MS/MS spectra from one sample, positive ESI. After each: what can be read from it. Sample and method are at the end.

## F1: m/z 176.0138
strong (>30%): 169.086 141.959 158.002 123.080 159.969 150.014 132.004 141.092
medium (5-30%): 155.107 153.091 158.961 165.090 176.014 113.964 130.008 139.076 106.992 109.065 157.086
Precursor loses H2O to 158.002, CH2O2 to 130.008. Retention time: 159 s.

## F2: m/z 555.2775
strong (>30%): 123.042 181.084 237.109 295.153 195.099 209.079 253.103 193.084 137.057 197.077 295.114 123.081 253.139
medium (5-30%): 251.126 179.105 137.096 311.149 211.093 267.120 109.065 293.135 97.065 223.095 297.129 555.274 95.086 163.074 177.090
Candidate ion formulas, none certain: C26H44NaO11+ (score 0.12, explains 100%). Fragments with one fitting formula: 95.086 C7H11+. Retention time: 490 s.

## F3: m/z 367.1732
strong (>30%): 237.110 123.080 209.077 123.042 179.068 365.160 365.194 121.062 223.095
medium (5-30%): 177.089 97.065 [C6H9O+] 367.168 [C17H28NaO7+ (precursor)] 183.064 307.152 [C15H24NaO5+] 181.085 137.097 179.105 121.103 309.131 163.112 [C11H15O+] 137.059 193.086 309.167 149.096 [C10H13O+] 107.085 [C8H11+] 165.053 151.076 [C9H11O2+] 293.137
Ion formula probably C17H28NaO7+. The call may need more than this one scan. Retention time: 560 s.

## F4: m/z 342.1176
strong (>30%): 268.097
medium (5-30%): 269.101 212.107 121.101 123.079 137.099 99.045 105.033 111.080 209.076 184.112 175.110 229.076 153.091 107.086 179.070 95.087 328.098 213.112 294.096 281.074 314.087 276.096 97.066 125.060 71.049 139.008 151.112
Fragments with one fitting formula: 107.086 C8H11+, 95.087 C7H11+. Retention time: 340 s.

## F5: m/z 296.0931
strong (>30%): 296.093 [C17H14NO4+ (precursor)] 236.071 [C15H10NO2+]
medium (5-30%): 268.059 [C15H10NO4+] 168.079 [C12H10N+]
weak (<5%): 237.075 200.070 [C12H10NO2+] 268.099 [C16H14NO3+] 269.064 180.081 [C13H10N+] 209.088 237.108 228.100 208.040 240.065 [C14H10NO3+] 139.008 280.060 [C16H10NO4+] 201.128 123.082 269.107 264.063
Ion formula probably C17H14NO4+. Retention time: 104 s.

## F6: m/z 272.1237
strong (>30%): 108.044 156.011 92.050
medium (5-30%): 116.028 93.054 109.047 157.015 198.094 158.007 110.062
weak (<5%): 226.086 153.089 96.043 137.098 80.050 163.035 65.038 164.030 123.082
Fragments with one fitting formula: 110.062 C6H8NO+, 92.050 C6H6N+. Retention time: 199 s.

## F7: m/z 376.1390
strong (>30%): 226.086 [C14H12NO2+] 198.091 [C13H12NO+]
medium (5-30%): 300.125 [C17H18NO4+] 214.087 [C13H12NO2+] 227.091 199.096 254.081 [C15H12NO3+] 332.147 [C18H22NO5+] 215.087 [C17H11+] 228.104 192.071
weak (<5%): 161.037 259.085 227.004
C19H22NO7+; most likely C19H21NO7 as [M+H]+. No structure assigned. Retention time: 214 s.

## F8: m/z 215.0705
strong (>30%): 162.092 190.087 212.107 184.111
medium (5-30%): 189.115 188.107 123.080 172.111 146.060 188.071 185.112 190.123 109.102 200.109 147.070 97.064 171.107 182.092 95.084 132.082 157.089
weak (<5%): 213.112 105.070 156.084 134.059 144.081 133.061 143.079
Likely calcium adduct ion: CaC8H14N3Na+. Retention time: 341 s.

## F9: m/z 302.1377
strong (>30%): 238.086 [C15H12NO2+]
medium (5-30%): 270.112 [C16H16NO3+] 210.055 239.093 210.092 [C14H12NO+] 139.011 97.068 271.113 123.080 109.064 [C7H9O+]
weak (<5%): 98.977 161.040 169.089 108.090 107.084 [C8H11+] 155.065 219.059 183.869 133.099
Ion formula probably C17H20NO4+. Retention time: 211 s.

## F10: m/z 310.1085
strong (>30%): 238.087 [C15H12NO2+] 310.108 [C18H16NO4+ (precursor)]
medium (5-30%): 282.076 [C16H12NO4+] 239.089 210.056 [C13H8NO2+] 210.093 [C14H12NO+] 182.060 [C12H8NO+]
weak (<5%): 283.078 211.060 240.096 123.080
Ion formula probably C18H16NO4+. Retention time: 201 s.

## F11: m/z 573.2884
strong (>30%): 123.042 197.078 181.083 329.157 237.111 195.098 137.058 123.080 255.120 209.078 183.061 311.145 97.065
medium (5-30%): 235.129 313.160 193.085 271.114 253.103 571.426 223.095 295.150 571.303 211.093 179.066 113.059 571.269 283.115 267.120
Candidate ion formulas, none certain: C26H46NaO12+ (score 0.12, explains 96%). Retention time: 514 s.

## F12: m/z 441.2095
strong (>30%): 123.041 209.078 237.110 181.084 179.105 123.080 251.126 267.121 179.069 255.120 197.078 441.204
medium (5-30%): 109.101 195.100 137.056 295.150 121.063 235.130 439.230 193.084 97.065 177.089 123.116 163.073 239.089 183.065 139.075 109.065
Candidate ion formulas, none certain: C20H34NaO9+ (score 0.12, explains 96%). Retention time: 516 s.

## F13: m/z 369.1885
strong (>30%): 123.080 123.042 237.111 209.078 179.069 183.063 121.101 179.105 181.082 137.056 95.085 [C7H11+] 121.063
medium (5-30%): 165.091 [C10H13O2+] 109.064 [C7H9O+] 109.101 [C8H13+] 195.101 161.096 [C11H13O+] 137.096 111.080 193.085 123.117 [C9H15+] 255.121 369.187 [C17H30NaO7+ (precursor)] 367.205 113.058 309.170 125.021 [C4H6NaO3+] 367.170
C17H30NaO7+; most likely C17H30O7 as [M+Na]+. No structure assigned. A better scan would help confirm this. Retention time: 563 s.

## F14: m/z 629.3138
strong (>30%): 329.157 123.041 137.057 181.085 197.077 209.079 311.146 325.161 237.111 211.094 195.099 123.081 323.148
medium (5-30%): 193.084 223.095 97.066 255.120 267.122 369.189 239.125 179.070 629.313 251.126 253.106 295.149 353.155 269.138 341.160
Candidate ion formulas, none certain: C29H50NaO13+ (score 0.12, explains 100%). Fragments with one fitting formula: 97.066 C6H9O+. Retention time: 486 s.

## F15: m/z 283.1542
strong (>30%): 123.081 137.096 133.101 [C10H13+]
medium (5-30%): 121.101 109.101 [C8H13+] 107.086 [C8H11+] 125.060 [C7H9O2+] 119.086 [C9H11+] 109.064 [C7H9O+] 95.085 [C7H11+] 97.065 [C6H9O+] 149.097 [C10H13O+] 139.074 [C8H11O2+] 163.111 [C11H15O+] 135.116 [C10H15+] 281.137 125.096 [C8H13O+] 85.029 [C4H5O2+] 99.044 [C5H7O2+] 111.045 [C6H7O2+] 91.054 [C7H7+] 209.078 159.116 [C12H15+] 115.074 147.118 [C11H15+] 165.090 [C10H13O2+] 161.097 [C11H13O+] 161.132 [C12H17+]
[M+H]+ of C15H22O5, probably artemisinin, CC1CCC2C(C)C(=O)OC3OC4(C)CCC1C32OO4. Retention time: 575 s.
Structure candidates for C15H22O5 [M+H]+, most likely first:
- artemisinin, CC1CCC2C(C)C(=O)OC3OC4(C)CCC1C32OO4: 0.71
- CC1CCC2CC(=O)OC3(C)OC4(C)CCC1C23OO4: 0.05
- CC1CCC23OOC(C)(O2)C2OC3(C1)C(C)C(=O)C2C: 0.04
- CC1COC2OC3(C)CCC4C(C)C(=O)CC1C24OO3: 0.03
- not listed: 0.17

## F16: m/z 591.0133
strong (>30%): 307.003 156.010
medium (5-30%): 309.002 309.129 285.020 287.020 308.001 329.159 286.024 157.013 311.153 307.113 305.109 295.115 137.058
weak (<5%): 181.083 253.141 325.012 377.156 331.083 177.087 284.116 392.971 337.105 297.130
The ion is C20H18Cl2N8NaO4S2+. Class: Benzene and substituted derivatives. Retention time: 218 s.

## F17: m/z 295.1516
strong (>30%): 179.068 237.110 123.081 295.153 195.100
medium (5-30%): 123.041 293.136 235.129 107.084 [C8H11+] 123.117 119.085 235.094 [C9H11N6O2+] 181.081 191.105 [C8H11N6+] 223.095 207.100 [C8H11N6O+] 121.100 137.096 111.042 177.091 149.061 81.072 99.044 [C5H7O2+] 238.111 151.077 221.117 205.083 [C8H9N6O+] 109.069
Ion formula probably C12H19N6O3+. The call may need more than this one scan. Retention time: 530 s.
Structure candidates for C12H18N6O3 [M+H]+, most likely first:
- Puromycin aminonucleoside, CN(C)c1ncnc2c1ncn2C1OC(CO)C(N)C1O: 0.44
- CN(C)c1ncnc2c1ncn2C1OC(CO)C(O)C1N: 0.03
- not listed: 0.53

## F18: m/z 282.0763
strong (>30%): 238.086 [C15H12NO2+] 210.055 [C13H8NO2+] 182.060 [C12H8NO+] 210.091 [C14H12NO+]
medium (5-30%): 282.076 [C16H12NO4+ (precursor)] 239.090
weak (<5%): 211.095 211.059 183.064 240.092 194.058 222.056 195.069
C16H12NO4+; most likely C16H11NO4 as [M+H]+. No structure assigned. Retention time: 32 s.

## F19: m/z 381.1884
strong (>30%): 209.078 123.081 193.085 123.041 381.185 [C18H30NaO7+ (precursor)] 379.173 109.101 [C8H13+] 223.094 237.109 121.061 195.099
medium (5-30%): 179.067 137.095 323.151 179.105 109.063 235.129 267.120 181.086 163.149 [C12H19+] 321.130 [C15H22NaO6+] 124.087 251.123 [C12H20NaO4+] 137.057 255.121 121.102 221.116 97.066 [C6H9O+]
C18H30NaO7+; most likely C18H30O7 as [M+Na]+. No structure assigned. A better scan would help confirm this. Retention time: 570 s.

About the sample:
Species: Homo sapiens
Instrument: maXis
Study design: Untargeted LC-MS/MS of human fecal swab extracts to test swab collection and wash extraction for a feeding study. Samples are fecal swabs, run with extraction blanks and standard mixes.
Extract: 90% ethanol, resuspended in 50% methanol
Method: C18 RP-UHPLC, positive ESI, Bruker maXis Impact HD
Run type: standard
Dataset: feeding study
